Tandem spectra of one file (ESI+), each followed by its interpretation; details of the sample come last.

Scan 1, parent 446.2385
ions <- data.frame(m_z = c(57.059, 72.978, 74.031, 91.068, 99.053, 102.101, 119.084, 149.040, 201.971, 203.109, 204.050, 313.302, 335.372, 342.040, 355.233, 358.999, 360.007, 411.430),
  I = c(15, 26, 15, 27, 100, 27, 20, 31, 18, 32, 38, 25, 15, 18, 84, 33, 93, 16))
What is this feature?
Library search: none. Formula: undetermined. Eluted at 17.3 min.

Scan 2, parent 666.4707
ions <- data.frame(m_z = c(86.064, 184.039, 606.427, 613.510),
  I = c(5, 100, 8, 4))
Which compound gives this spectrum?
Tentative composition C34H69NO9P+. Eluted at 17.3 min.
Peak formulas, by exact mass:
  184.039 C11H6NO2+

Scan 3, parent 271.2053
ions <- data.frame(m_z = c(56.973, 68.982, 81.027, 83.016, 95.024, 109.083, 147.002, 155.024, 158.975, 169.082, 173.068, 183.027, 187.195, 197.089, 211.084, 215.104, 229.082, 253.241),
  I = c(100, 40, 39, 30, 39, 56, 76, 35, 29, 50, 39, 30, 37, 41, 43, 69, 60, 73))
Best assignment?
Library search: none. Formula: undetermined. Eluted at 17.4 min.

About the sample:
Sample origin: Homo sapiens
Acquired on: Orbitrap Eclipse
Study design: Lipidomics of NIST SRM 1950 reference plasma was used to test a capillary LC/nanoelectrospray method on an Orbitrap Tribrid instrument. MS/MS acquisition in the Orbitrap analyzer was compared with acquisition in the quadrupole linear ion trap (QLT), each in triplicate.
Method: MS/MS in quadrupole linear ion trap
Material: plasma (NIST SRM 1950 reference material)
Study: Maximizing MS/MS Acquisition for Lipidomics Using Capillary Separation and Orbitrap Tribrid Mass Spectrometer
Tags: lipidomics, nanoLC, tribrid instrument
